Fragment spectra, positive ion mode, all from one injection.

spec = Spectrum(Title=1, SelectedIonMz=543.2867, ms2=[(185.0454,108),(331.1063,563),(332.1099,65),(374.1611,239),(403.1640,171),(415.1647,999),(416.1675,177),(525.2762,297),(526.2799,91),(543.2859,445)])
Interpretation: Losses from the precursor: H2O to 525.2762. Formula candidates: C27H43O11+, score 0.46. Retention 13.4 min.

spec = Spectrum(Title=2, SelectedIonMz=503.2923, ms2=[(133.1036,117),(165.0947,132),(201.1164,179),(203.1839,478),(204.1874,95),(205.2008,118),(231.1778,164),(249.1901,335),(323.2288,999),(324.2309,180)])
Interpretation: Losses from the precursor: C6H12O6 to 323.2288. Retention 13.5 min.

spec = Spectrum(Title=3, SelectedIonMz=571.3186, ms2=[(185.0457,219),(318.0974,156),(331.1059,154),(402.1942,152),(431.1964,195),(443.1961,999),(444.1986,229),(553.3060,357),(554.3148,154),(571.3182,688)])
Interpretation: Losses from the precursor: H2O to 553.3060. Formula candidates: C30H43N4O7+, score 0.11. Retention 14.7 min.

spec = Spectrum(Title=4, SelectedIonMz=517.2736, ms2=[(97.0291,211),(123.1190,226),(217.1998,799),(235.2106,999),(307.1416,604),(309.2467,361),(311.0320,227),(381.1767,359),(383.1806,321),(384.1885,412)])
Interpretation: Fragments with one fitting formula: 123.1190 C9H15+. Retention 16.3 min.

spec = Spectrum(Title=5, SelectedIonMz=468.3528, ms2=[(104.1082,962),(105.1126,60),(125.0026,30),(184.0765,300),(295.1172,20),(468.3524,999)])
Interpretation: Fragments with one fitting formula: 104.1082 C5H14NO+. Formula candidates: C23H51NO6P+, score 0.24. Retention 16.8 min.

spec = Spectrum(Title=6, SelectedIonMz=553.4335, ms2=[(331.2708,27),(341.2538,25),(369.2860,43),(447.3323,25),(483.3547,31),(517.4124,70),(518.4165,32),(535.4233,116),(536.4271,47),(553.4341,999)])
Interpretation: Losses from the precursor: H2O to 535.4233, 2 H2O to 517.4124. Formula candidates: C33H61O4S+, score 0.16. Retention 17.3 min.

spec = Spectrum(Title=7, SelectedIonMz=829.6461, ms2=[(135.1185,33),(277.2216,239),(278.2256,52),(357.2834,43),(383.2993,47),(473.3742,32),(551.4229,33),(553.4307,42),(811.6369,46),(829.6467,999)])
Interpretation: Losses from the precursor: H2O to 811.6369. Fragments with one fitting formula: 135.1185 C10H15+. Retention 17.4 min.

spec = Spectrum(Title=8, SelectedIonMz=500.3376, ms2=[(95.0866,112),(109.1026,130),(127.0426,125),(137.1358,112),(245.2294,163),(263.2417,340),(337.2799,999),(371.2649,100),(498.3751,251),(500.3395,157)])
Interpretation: Fragments with one fitting formula: 109.1026 C8H13+, 95.0866 C7H11+. Retention 18.0 min.

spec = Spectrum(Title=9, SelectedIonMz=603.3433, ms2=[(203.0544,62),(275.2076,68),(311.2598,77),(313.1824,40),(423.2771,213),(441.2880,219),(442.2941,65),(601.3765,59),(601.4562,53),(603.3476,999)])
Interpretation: Losses from the precursor: C6H10O5 to 441.2880, C6H12O6 to 423.2771. Retention 18.2 min.

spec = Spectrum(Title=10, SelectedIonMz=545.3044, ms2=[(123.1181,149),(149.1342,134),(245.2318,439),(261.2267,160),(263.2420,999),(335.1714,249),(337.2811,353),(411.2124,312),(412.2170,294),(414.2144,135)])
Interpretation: Fragments with one fitting formula: 149.1342 C11H17+, 123.1181 C9H15+. Retention 18.4 min.

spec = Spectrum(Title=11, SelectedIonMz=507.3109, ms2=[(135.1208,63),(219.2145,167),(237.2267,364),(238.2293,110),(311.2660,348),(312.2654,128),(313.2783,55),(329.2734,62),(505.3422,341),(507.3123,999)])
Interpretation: Ion formula probably C25H48O8P+. Retention 19.1 min.

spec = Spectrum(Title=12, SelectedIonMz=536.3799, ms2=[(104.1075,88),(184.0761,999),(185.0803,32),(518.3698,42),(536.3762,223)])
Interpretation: Likely the lipid LPC 19:1 (C27H54NO7P, [M+H]+). Estimated probability 0.80. Retention 19.4 min.
Assigned peaks: m/z 104.1075 C5H14NO+ | m/z 518.3698 C27H53NO6P+ | m/z 536.3762 C27H55NO7P+ precursor

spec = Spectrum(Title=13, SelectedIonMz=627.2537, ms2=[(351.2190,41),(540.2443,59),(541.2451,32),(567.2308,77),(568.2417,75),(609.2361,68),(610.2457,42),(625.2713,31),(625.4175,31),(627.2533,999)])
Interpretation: Losses from the precursor: C2H4O2 to 567.2308. Retention 20.9 min.

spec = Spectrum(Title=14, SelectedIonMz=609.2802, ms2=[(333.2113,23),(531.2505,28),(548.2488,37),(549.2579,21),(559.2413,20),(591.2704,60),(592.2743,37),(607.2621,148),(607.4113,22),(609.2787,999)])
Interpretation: Losses from the precursor: H2O to 591.2704, C2H4O2 to 549.2579. Formula candidates: C27H45O15+, score 0.71. The first would be C27H44O15 as [M+H]+. Assuming C27H45O15+: fragments: 591.2704 C27H43O14+, 559.2413 C26H39O13+, 549.2579 C25H41O13+, 531.2505 C25H39O12+, 333.2113 C20H29O4+. Retention 22.8 min.

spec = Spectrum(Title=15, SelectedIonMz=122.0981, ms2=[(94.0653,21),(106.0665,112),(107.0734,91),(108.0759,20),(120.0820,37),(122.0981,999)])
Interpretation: Tentatively N,N-Dimethylaniline, CN(C)c1ccccc1 or a related isomer (C8H11N, [M+H]+). Estimated probability 0.59. Retention 26.3 min.
Assigned peaks: m/z 94.0653 C6H8N+ | m/z 106.0665 C7H8N+ | m/z 122.0981 C8H12N+ precursor
Chance of each structure for C8H11N [M+H]+: N,N-Dimethylaniline, CN(C)c1ccccc1, p=0.29 | 2,4,6-Trimethylpyridine, Cc1cc(C)nc(C)c1, p=0.05 | not listed, p=0.66

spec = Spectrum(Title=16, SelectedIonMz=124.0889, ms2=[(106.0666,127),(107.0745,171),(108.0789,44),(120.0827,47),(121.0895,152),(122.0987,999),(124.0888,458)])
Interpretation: Ion formula probably C6H10N3+. Retention 27.1 min.

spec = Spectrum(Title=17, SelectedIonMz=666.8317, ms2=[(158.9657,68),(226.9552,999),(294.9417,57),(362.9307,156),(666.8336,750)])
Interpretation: Reads as inorganic or metal-containing ion. Estimated probability 0.80. Retention 28.9 min.

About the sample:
Sample origin: Desmonostoc sp.
MS platform: impact
Strain: Cc2 (strain 142)
Fraction: BA3
Project: Fractionation of strain 142 and 5
